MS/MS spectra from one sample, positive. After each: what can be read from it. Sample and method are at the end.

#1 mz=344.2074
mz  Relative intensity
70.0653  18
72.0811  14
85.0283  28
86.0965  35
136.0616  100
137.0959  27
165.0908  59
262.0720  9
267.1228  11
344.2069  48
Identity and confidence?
Low-mass fragments fit 165.0908 C10H13O2+, 137.0959 C9H13O+, 136.0616 C5H6N5+, 86.0965 C5H12N+, 85.0283 C4H5O2+, 72.0811 C4H10N+, 70.0653 C4H8N+. Possible markers: 136.0616 (protonated adenine), 86.0965 (leucine or isoleucine immonium), 70.0653 (proline immonium). RT 177 s.

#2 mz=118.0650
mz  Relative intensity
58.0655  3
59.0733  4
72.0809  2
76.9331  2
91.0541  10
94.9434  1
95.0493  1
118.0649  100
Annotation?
The ion is C8H8N+. RT 179 s.

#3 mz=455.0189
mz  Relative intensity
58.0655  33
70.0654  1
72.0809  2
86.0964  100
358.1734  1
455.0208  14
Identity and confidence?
Low-mass fragments fit 86.0964 C5H12N+, 58.0655 C3H8N+. Possible markers: 86.0964 (leucine or isoleucine immonium). RT 180 s.

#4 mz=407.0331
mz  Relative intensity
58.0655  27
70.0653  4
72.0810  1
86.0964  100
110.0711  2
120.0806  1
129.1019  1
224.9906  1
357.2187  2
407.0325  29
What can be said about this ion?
Ion C15H25Br2N2O+, likely [M+H]+ of C15H24Br2N2O; structure open. Confidence 0.79. RT 180 s.
Peak assignments: m/z 58.0655 C3H8N+ | m/z 86.0964 C5H12N+ | m/z 407.0325 C15H25Br2N2O+ precursor
Chance of each structure for C15H24Br2N2O [M+H]+: 0.46 Aplysamine-1, CN(C)CCCOc1c(Br)cc(CCN(C)C)cc1Br | 0.54 other

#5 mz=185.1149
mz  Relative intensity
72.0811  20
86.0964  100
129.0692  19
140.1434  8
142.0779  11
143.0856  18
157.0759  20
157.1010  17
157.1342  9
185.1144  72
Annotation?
Not annotated. RT 181 s.

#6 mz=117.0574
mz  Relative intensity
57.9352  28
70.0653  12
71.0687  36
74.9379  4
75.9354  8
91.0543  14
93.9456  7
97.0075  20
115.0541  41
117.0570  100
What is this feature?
Unknown. RT 181 s.

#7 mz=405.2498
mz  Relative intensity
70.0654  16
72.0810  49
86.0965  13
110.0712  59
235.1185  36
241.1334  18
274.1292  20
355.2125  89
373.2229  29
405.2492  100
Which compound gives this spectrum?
Losses from the precursor: CH4O to 373.2229. Low-mass fragments fit 110.0712 C5H8N3+, 86.0965 C5H12N+, 72.0810 C4H10N+, 70.0654 C4H8N+. Possible markers: 110.0712 (histidine immonium), 70.0654 (proline immonium). Tentative formulas, best first: C21H33N4O4+ 0.46. RT 182 s.

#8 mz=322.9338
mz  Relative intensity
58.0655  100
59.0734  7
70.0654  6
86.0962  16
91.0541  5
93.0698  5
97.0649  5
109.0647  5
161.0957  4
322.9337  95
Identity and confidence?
Low-mass fragments fit 109.0647 C7H9O+, 91.0541 C7H7+, 86.0962 C5H12N+, 70.0654 C4H8N+, 58.0655 C3H8N+. Possible markers: 86.0962 (leucine or isoleucine immonium). Tentative formulas, best first: C10H10BrCl2N2O+ 0.08. RT 182 s.

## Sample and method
Source given for the study: environmental samples
Mass spectrometer: Q Exactive
Preparation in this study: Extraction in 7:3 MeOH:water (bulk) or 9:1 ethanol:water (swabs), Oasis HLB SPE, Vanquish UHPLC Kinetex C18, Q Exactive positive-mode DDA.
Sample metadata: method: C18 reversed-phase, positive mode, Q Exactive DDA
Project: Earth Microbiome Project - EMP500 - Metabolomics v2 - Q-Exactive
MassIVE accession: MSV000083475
